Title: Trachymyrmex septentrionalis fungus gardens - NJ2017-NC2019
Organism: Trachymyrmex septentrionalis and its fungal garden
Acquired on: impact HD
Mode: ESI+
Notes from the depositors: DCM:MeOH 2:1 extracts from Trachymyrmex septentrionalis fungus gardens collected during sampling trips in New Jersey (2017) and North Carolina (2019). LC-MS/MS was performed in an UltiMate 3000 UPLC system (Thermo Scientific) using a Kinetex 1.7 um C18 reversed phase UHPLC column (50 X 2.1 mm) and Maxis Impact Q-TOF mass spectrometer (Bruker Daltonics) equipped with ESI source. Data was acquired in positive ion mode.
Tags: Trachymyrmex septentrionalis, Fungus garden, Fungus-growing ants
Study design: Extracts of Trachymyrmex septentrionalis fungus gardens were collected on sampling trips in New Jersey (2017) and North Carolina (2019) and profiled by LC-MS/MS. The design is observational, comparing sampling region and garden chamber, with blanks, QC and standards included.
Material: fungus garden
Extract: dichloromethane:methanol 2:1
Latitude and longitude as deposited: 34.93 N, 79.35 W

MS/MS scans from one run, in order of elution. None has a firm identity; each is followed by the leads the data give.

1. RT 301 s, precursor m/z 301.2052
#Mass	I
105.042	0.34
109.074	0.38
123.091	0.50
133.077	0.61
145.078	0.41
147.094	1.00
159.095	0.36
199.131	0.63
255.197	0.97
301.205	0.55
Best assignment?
Not annotated.

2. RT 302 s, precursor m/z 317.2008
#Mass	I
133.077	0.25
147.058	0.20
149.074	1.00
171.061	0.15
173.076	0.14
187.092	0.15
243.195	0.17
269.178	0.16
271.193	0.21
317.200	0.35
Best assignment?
Unknown.

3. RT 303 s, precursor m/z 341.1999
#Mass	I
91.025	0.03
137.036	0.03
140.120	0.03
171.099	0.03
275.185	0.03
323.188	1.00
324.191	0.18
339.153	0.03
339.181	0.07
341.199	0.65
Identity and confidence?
Losses from the precursor: H2O to 323.188. Formula candidates: C15H33O6S+ (score 0.14, explains 44%).

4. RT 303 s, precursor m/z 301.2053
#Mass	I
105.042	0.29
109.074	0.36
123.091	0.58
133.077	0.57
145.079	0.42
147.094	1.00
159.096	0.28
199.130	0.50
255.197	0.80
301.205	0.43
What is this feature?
Not annotated.

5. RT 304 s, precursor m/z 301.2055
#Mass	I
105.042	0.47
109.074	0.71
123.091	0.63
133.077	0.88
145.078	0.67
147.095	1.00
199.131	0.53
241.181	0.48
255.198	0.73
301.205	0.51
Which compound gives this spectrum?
Small ions: 123.091 C7H11N2+.

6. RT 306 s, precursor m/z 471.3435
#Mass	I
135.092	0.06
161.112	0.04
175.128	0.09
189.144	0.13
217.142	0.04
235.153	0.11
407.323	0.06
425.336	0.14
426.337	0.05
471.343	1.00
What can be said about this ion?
Losses from the precursor: CH2O2 to 425.336.

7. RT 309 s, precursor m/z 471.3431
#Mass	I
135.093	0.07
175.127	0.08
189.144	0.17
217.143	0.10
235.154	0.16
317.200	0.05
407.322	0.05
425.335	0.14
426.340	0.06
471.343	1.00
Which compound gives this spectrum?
Unassigned.

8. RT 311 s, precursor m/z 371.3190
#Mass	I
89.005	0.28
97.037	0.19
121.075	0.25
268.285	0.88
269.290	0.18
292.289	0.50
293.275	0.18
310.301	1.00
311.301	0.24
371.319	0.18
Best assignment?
No confident match or formula.

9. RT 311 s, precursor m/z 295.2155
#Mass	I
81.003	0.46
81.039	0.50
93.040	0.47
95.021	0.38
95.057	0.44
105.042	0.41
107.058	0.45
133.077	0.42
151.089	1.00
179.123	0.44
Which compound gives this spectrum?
Unknown.

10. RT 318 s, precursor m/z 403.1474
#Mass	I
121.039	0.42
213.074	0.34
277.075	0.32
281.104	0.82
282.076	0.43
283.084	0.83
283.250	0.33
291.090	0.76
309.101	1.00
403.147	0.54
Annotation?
Likely iron adduct ion: FeC17H33NO4S+. (p = 0.67)

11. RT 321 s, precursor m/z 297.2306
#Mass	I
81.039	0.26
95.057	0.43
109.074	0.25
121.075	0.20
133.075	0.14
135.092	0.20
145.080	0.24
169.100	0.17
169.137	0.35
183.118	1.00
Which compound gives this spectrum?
Small ions: 135.092 C8H11N2+.

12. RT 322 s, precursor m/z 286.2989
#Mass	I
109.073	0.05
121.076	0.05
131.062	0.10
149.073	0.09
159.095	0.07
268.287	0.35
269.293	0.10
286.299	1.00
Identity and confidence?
Losses from the precursor: H2O to 268.287.

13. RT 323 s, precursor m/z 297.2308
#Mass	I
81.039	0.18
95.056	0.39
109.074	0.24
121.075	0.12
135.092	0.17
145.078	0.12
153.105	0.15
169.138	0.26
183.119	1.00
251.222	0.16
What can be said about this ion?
Small ions: 135.092 C8H11N2+.

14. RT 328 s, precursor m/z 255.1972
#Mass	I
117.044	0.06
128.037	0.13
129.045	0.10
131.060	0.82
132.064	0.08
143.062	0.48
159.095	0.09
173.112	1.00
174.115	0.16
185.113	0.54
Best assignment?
No confident match or formula.

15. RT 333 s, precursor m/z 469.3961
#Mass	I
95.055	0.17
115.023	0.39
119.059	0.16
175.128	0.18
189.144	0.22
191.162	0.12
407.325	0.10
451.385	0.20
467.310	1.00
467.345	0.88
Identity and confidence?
Losses from the precursor: H2O to 451.385.
